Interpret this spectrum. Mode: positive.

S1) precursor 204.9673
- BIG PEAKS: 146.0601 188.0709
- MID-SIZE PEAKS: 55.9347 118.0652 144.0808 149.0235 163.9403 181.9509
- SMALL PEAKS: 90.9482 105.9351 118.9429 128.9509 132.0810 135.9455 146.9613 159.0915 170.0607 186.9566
Reads as inorganic or metal-containing ion. This scan alone may not settle the call. Confidence 0.77. Retention 2.6 min.

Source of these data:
Species: Mus musculus
Acquired on: Q Exactive
Dataset: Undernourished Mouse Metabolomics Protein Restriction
